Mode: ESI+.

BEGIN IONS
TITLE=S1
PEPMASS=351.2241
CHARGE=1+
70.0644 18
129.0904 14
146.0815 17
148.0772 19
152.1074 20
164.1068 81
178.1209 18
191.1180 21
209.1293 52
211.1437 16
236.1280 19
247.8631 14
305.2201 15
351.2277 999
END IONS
Formula candidates: C19H31N2O4+, score 0.82. Top candidate: [M+H]+ of C19H30N2O4. If C19H31N2O4+: main product ions: 236.1280 C13H18NO3+, 211.1437 C11H19N2O2+, 209.1293 C11H17N2O2+, 191.1180 C11H15N2O+, 164.1068 C10H14NO+, 152.1074 C9H14NO+, 146.0815 C6H12NO3+, 129.0904 C7H13O2+, 70.0644 C4H8N+. Eluted at 10.0 min.

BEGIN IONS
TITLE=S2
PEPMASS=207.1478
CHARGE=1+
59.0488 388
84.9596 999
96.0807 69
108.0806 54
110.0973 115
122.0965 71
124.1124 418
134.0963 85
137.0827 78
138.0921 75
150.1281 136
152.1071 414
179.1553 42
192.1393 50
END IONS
Ion formula probably C12H19N2O+. (p = 0.69). Eluted at 10.3 min.
Assigned peaks: 59.0488: C3H7O+ loss of C9H12N2; 96.0807: C6H10N+ loss of C6H9NO; 108.0806: C7H10N+ loss of C5H9NO; 110.0973: C7H12N+ loss of C5H7NO; 122.0965: C8H12N+ loss of C4H7NO; 124.1124: C8H14N+ loss of C4H5NO; 134.0963: C9H12N+ loss of C3H7NO; 138.0921: C8H12NO+ loss of C4H7N; 150.1281: C10H16N+ loss of C2H3NO; 152.1071: C9H14NO+ loss of C3H5N; 179.1553: C11H19N2+ loss of CO
Ranked candidates for C12H18N2O [M+H]+: Oxotremorine, O=C1CCCN1CC#CCN1CCCC1, p=49%; not listed, p=51%

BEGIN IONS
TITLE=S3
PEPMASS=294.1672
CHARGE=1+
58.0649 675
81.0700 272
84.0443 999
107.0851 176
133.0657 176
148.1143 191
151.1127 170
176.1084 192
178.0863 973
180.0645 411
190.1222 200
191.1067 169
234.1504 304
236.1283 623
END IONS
Ion formula probably C16H24NO4+. (p = 0.84). Eluted at 10.6 min.
Assigned peaks: 58.0649: C3H8N+; 81.0700: C6H9+; 84.0443: C4H6NO+; 107.0851: C8H11+ loss of C8H13NO4; 133.0657: C9H9O+ loss of C7H15NO3; 151.1127: C10H15O+ loss of C6H9NO3; 178.0863: C10H12NO2+ loss of C6H12O2; 190.1222: C12H16NO+ loss of C4H8O3; 191.1067: C12H15O2+ loss of C4H9NO2; 236.1283: C13H18NO3+ loss of C3H6O

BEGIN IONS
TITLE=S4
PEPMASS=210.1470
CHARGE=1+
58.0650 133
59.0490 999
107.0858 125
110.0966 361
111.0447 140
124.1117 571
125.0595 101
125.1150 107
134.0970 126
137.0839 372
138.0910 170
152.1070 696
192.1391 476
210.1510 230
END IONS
Likely formula C12H19NO2 ([M+H]+, ion C12H20NO2+). A better scan would help confirm this. (p = 0.90). Eluted at 10.8 min.
Assigned peaks: 58.0650: C3H8N+ loss of C9H12O2; 59.0490: C3H7O+ loss of C9H13NO; 107.0858: C8H11+ loss of C4H9NO2; 110.0966: C7H12N+ loss of C5H8O2; 111.0447: C6H7O2+ loss of C6H13N; 124.1117: C8H14N+ loss of C4H6O2; 125.0595: C7H9O2+ loss of C5H11N; 134.0970: C9H12N+ loss of C3H8O2; 137.0839: C8H11NO+•; 138.0910: C8H12NO+ loss of C4H8O; 152.1070: C9H14NO+ loss of C3H6O; 192.1391: C12H18NO+ loss of H2O; 210.1510: C12H20NO2+ (precursor)

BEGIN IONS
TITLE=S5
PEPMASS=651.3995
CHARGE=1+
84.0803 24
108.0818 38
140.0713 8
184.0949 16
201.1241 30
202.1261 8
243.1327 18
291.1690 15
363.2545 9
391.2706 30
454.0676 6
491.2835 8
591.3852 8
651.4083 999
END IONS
Mass differences fit C2H4O2 to 591.3852. Low-mass fragments fit 140.0713 C7H10NO2+, 84.0803 C5H10N+. Eluted at 11.0 min.

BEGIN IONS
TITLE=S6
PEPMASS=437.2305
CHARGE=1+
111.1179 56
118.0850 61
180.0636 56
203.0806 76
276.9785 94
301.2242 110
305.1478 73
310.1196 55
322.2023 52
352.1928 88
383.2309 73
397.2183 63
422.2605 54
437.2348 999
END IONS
Unassigned. Eluted at 11.0 min.

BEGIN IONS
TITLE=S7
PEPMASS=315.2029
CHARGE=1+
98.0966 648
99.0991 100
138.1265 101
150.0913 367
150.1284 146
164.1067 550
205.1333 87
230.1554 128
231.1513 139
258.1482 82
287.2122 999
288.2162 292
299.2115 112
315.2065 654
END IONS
Formula candidates: C19H27N2O2+, score 0.82. Top candidate: [M+H]+ of C19H26N2O2. If C19H27N2O2+: fragments: 287.2122 C18H27N2O+, 258.1482 C16H20NO2+, 205.1333 C12H17N2O+, 164.1067 C10H14NO+, 150.1284 C10H16N+, 150.0913 C9H12NO+, 98.0966 C6H12N+. Eluted at 11.0 min.

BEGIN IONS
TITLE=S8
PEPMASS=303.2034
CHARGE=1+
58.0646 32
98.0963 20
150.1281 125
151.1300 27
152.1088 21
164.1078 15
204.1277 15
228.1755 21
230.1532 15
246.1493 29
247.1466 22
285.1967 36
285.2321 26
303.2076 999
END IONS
Formula candidates: C18H27N2O2+, score 0.91. Top candidate: [M+H]+ of C18H26N2O2. If C18H27N2O2+: assigned ions: 285.1967 C18H25N2O+, 246.1493 C15H20NO2+, 230.1532 C15H20NO+, 228.1755 C16H22N+, 164.1078 C10H14NO+, 150.1281 C10H16N+, 98.0963 C6H12N+, 58.0646 C3H8N+. Mass differences fit H2O to 285.1967. Eluted at 11.1 min.

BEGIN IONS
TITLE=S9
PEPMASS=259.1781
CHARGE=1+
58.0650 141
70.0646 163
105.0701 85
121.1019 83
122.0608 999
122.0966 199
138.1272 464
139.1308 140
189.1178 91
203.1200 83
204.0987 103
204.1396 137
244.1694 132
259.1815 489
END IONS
Ion formula probably C16H23N2O+. (p = 0.60). Eluted at 11.1 min.
Assigned peaks: 58.0650: C3H8N+; 70.0646: C4H8N+ loss of C12H15NO; 105.0701: C8H9+ loss of C8H14N2O; 121.1019: C9H13+ loss of C7H10N2O; 122.0608: C7H8NO+ loss of C9H15N; 122.0966: C8H12N+ loss of C8H11NO; 138.1272: C9H16N+ loss of C7H7NO; 259.1815: C16H23N2O+ (precursor)

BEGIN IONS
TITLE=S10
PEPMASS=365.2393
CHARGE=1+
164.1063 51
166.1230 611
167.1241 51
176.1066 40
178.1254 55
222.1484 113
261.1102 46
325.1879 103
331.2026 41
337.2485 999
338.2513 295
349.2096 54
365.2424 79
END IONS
Ion formula probably C20H33N2O4+. (p = 0.60). Eluted at 11.2 min.
Assigned peaks: 164.1063: C10H14NO+; 166.1230: C10H16NO+ loss of C10H17NO3; 176.1066: C11H14NO+ loss of C9H19NO3; 222.1484: C13H20NO2+ loss of C7H13NO2; 331.2026: C19H27N2O3+ loss of CH6O; 337.2485: C19H33N2O3+ loss of CO; 365.2424: C20H33N2O4+ (precursor)

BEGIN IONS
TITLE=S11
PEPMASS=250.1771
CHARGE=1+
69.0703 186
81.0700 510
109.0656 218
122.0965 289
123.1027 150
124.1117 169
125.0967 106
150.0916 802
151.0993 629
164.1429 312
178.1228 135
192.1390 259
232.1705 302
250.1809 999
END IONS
Likely formula C15H23NO2 ([M+H]+, ion C15H24NO2+). (p = 0.84). Eluted at 11.3 min.
Assigned peaks: 69.0703: C5H9+ loss of C10H15NO2; 81.0700: C6H9+ loss of C9H15NO2; 109.0656: C7H9O+ loss of C8H15NO; 122.0965: C8H12N+ loss of C7H12O2; 124.1117: C8H14N+ loss of C7H10O2; 125.0967: C8H13O+ loss of C7H11NO; 150.0916: C9H12NO+ loss of C6H12O; 151.0993: C9H13NO+•; 164.1429: C11H18N+ loss of C4H6O2; 178.1228: C11H16NO+ loss of C4H8O; 192.1390: C12H18NO+ loss of C3H6O; 232.1705: C15H22NO+ loss of H2O; 250.1809: C15H24NO2+ (precursor)

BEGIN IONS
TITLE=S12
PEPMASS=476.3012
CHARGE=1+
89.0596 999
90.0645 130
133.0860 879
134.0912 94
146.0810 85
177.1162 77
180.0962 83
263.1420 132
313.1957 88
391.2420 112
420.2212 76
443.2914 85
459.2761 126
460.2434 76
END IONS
Likely decaethylene glycol, OCCOCCOCCOCCOCCOCCOCCOCCOCCOCCO (C20H42O11, [M+NH4]+). (p = 0.83). Eluted at 11.4 min.
Assigned peaks: 89.0596: C4H9O2+ from *CCOCCO; 133.0860: C6H13O3+ from *CCOCCOCCO
Ranked candidates for C20H42O11 [M+NH4]+: decaethylene glycol, OCCOCCOCCOCCOCCOCCOCCOCCOCCOCCO, p=83%; COC(COCCOCCOCCOCCOCCOCCOCCOCCO)OC, p=3%; not listed, p=14%

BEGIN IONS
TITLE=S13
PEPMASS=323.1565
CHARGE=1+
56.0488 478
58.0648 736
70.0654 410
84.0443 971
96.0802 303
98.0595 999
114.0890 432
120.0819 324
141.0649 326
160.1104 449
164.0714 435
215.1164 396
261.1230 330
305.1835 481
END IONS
Low-mass fragments fit 96.0802 C6H10N+, 84.0443 C4H6NO+, 70.0654 C4H8N+, 58.0648 C3H8N+, 56.0488 C3H6N+. Eluted at 11.4 min.

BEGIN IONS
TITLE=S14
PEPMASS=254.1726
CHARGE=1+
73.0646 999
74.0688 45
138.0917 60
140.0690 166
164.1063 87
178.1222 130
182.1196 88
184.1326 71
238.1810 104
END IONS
Likely formula C14H23NO3 ([M+H]+, ion C14H24NO3+). (p = 0.84). Eluted at 11.5 min.
Assigned peaks: 73.0646: C4H9O+ loss of C10H15NO2; 138.0917: C8H12NO+ loss of C6H12O2; 164.1063: C10H14NO+ loss of C4H10O2; 178.1222: C11H16NO+ loss of C3H8O2; 184.1326: C10H18NO2+ loss of C4H6O

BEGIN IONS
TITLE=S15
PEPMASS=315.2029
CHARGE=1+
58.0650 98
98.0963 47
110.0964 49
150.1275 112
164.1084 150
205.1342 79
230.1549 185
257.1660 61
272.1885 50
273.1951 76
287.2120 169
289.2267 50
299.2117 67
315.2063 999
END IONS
Mass differences fit CO to 287.2120, C2H2O to 273.1951. Low-mass fragments fit 150.1275 C10H16N+, 110.0964 C7H12N+, 98.0963 C6H12N+, 58.0650 C3H8N+. Eluted at 11.7 min.

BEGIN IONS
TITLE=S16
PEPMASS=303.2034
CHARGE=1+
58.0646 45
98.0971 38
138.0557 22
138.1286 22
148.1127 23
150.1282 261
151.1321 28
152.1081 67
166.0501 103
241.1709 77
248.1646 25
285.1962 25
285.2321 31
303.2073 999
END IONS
Ion formula probably C18H27N2O2+. A better scan would help confirm this. (p = 0.74). Eluted at 11.7 min.
Assigned peaks: 58.0646: C3H8N+; 98.0971: C6H12N+; 138.0557: C7H8NO2+ loss of C11H19N; 138.1286: C9H16N+ loss of C9H11NO2; 148.1127: C10H14N+ loss of C8H13NO2; 150.1282: C10H16N+ loss of C8H11NO2; 241.1709: C16H21N2+ loss of C2H6O2; 248.1646: C15H22NO2+ loss of C3H5N; 285.1962: C18H25N2O+ loss of H2O; 303.2073: C18H27N2O2+ (precursor)

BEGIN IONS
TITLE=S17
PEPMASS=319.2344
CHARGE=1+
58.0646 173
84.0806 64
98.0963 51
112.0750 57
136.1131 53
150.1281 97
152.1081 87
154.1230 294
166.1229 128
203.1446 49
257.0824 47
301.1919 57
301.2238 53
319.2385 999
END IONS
Likely formula C19H30N2O2 ([M+H]+, ion C19H31N2O2+). (p = 0.85). Eluted at 11.7 min.
Assigned peaks: 58.0646: C3H8N+; 84.0806: C5H10N+; 98.0963: C6H12N+; 112.0750: C6H10NO+; 136.1131: C9H14N+ loss of C10H17NO2; 150.1281: C10H16N+ loss of C9H15NO2; 154.1230: C9H16NO+ loss of C10H15NO; 166.1229: C10H16NO+ loss of C9H15NO; 319.2385: C19H31N2O2+ (precursor)

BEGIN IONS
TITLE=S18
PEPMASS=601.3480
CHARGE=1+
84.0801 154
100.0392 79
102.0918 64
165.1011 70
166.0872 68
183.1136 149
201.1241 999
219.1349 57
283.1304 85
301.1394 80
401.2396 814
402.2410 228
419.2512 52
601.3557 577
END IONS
Likely deferrioxamine E, O=C1CCC(O)=NCCCCCN(O)C(=O)CCC(O)=NCCCCCN(O)C(=O)CCC(O)=NCCCCCN1O (C27H48N6O9, [M+H]+). Class: Macrolactams. (p = 0.75). Eluted at 11.8 min.
Assigned peaks: 84.0801: C5H10N+; 100.0392: C4H6NO2+; 102.0918: C5H12NO+; 166.0872: C9H12NO2+; 183.1136: C9H15N2O2+; 201.1241: C9H17N2O3+; 401.2396: C18H33N4O6+; 419.2512: C18H35N4O7+ loss of C9H14N2O2; 601.3557: C27H49N6O9+ (precursor)
Ranked candidates for C27H48N6O9 [M+H]+: deferrioxamine E, O=C1CCC(O)=NCCCCCN(O)C(=O)CCC(O)=NCCCCCN(O)C(=O)CCC(O)=NCCCCCN1O, p=75%; not listed, p=25%

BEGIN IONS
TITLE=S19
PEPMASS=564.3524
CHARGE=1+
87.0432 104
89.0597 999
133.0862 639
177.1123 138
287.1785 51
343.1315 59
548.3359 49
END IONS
Low-mass fragments fit 133.0862 C6H13O3+, 89.0597 C4H9O2+. Eluted at 11.9 min.

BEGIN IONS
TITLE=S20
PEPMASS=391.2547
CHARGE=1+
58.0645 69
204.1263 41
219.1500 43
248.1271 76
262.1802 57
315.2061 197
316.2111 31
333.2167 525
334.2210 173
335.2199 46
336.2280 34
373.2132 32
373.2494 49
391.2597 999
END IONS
Ion formula probably C22H35N2O4+. (p = 0.58). Eluted at 11.9 min.
Assigned peaks: 58.0645: C3H8N+; 219.1500: C13H19N2O+ loss of C9H16O3; 248.1271: C14H18NO3+ loss of C8H17NO; 262.1802: C16H24NO2+ loss of C6H11NO2; 315.2061: C19H27N2O2+ loss of C3H8O2; 333.2167: C19H29N2O3+ loss of C3H6O; 373.2494: C22H33N2O3+ loss of H2O; 391.2597: C22H35N2O4+ (precursor)

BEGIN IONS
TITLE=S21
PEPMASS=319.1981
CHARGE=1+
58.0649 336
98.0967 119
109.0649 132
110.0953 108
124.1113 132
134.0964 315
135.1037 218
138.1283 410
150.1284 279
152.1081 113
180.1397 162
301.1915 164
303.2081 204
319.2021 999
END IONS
Ion formula probably C18H27N2O3+. (p = 0.87). Eluted at 11.9 min.
Assigned peaks: 58.0649: C3H8N+; 98.0967: C6H12N+; 109.0649: C7H9O+; 124.1113: C8H14N+ loss of C10H13NO3; 134.0964: C9H12N+ loss of C9H15NO3; 135.1037: C9H13N+•; 138.1283: C9H16N+ loss of C9H11NO3; 150.1284: C10H16N+ loss of C8H11NO3; 301.1915: C18H25N2O2+ loss of H2O; 319.2021: C18H27N2O3+ (precursor)

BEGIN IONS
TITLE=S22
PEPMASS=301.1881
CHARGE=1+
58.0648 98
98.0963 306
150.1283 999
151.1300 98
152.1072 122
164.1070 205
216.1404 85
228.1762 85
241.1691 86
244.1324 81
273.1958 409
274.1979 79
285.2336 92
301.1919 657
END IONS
Likely formula C18H24N2O2 ([M+H]+, ion C18H25N2O2+). (p = 0.80). Eluted at 11.9 min.
Assigned peaks: 58.0648: C3H8N+; 98.0963: C6H12N+; 150.1283: C10H16N+ loss of C8H9NO2; 152.1072: C9H14NO+ loss of C9H11NO; 164.1070: C10H14NO+ loss of C8H11NO; 241.1691: C16H21N2+ loss of C2H4O2; 244.1324: C15H18NO2+ loss of C3H7N; 273.1958: C17H25N2O+ loss of CO; 301.1919: C18H25N2O2+ (precursor)

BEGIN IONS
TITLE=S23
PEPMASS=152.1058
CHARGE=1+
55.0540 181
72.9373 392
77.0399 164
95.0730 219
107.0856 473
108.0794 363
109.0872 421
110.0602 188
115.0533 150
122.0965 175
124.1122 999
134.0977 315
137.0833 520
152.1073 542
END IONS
Likely formula C9H13NO ([M+H]+, ion C9H14NO+). (p = 0.89). Eluted at 12.0 min.
Assigned peaks: 55.0540: C4H7+ loss of C5H7NO; 107.0856: C8H11+ loss of CH3NO; 110.0602: C6H8NO+ loss of C3H6; 122.0965: C8H12N+ loss of CH2O; 124.1122: C8H14N+ loss of CO; 137.0833: C8H11NO+•; 152.1073: C9H14NO+ (precursor)

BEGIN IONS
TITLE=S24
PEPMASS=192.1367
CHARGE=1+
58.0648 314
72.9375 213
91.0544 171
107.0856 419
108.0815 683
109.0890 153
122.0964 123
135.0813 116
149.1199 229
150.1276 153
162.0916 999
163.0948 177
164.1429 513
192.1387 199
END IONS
Likely formula C12H17NO ([M+H]+, ion C12H18NO+). (p = 0.81). Eluted at 12.1 min.
Assigned peaks: 58.0648: C3H8N+ loss of C9H10O; 91.0544: C7H7+ loss of C5H11NO; 107.0856: C8H11+ loss of C4H7NO; 108.0815: C7H10N+ loss of C5H8O; 122.0964: C8H12N+ loss of C4H6O; 135.0813: C9H11O+ loss of C3H7N; 149.1199: C10H15N+•; 150.1276: C10H16N+ loss of C2H2O; 162.0916: C10H12NO+ loss of C2H6; 164.1429: C11H18N+ loss of CO; 192.1387: C12H18NO+ (precursor)

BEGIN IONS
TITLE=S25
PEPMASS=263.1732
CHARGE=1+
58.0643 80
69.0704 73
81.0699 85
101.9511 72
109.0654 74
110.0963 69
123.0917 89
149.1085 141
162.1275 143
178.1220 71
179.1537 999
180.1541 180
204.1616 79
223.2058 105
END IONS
Ion formula probably C15H23N2O2+. (p = 0.62). Eluted at 12.3 min.
Assigned peaks: 58.0643: C3H8N+; 69.0704: C5H9+ loss of C10H14N2O2; 81.0699: C6H9+ loss of C9H14N2O2; 109.0654: C7H9O+ loss of C8H14N2O; 110.0963: C7H12N+ loss of C8H11NO2; 123.0917: C7H11N2+ loss of C8H12O2; 162.1275: C11H16N+ loss of C4H7NO2; 178.1220: C11H16NO+ loss of C4H7NO; 179.1537: C11H19N2+ loss of C4H4O2
Ranked candidates for C15H22N2O2 [M+H]+: 12alpha-Hydroxysophocarpine, O=C1C=CC(O)C2C3CCCN4CCCC(CN12)C34, p=11%; O=C1C(O)=CCC2C3CCCN4CCCC(CN12)C34, p=6%; not listed, p=83%

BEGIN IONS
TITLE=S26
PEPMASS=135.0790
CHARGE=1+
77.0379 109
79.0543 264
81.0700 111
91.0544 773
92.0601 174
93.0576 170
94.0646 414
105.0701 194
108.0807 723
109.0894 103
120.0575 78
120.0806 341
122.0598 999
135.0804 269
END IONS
Mass differences fit CH2O to 105.0701. Low-mass fragments fit 105.0701 C8H9+, 94.0646 C6H8N+, 91.0544 C7H7+, 81.0700 C6H9+, 79.0543 C6H7+, 77.0379 C6H5+. Eluted at 12.5 min.

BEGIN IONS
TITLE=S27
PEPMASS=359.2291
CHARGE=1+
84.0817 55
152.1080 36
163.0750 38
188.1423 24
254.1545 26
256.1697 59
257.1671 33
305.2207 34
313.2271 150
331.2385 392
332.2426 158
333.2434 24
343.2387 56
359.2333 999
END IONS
Mass differences fit CO to 331.2385, CH2O2 to 313.2271. Eluted at 12.5 min.

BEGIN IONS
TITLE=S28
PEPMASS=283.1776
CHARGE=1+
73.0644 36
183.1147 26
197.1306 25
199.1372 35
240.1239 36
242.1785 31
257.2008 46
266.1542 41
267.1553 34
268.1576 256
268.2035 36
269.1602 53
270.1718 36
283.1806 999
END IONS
Ion formula probably C18H23N2O+. (p = 0.83). Eluted at 12.7 min.
Assigned peaks: 73.0644: C4H9O+; 242.1785: C16H22N2+•; 266.1542: C18H20NO+ loss of NH3; 268.1576: C17H20N2O+•; 270.1718: C17H22N2O+•; 283.1806: C18H23N2O+ (precursor)

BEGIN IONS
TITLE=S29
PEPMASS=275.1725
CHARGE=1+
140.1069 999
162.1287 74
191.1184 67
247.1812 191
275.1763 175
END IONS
Likely formula C16H22N2O2 ([M+H]+, ion C16H23N2O2+). (p = 0.89). Eluted at 12.8 min.
Assigned peaks: 140.1069: C8H14NO+ loss of C8H9NO; 162.1287: C11H16N+ loss of C5H7NO2; 191.1184: C11H15N2O+ loss of C5H8O; 247.1812: C15H23N2O+ loss of CO; 275.1763: C16H23N2O2+ (precursor)

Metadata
Organism: Streptomyces sp.
Sample metadata: strain: CBMAI 2043; material: mycelium
Dataset: Endophytic Streptomyces sp. CBMAI 2043
Tags: Streptomyces, endophytic, Citrus
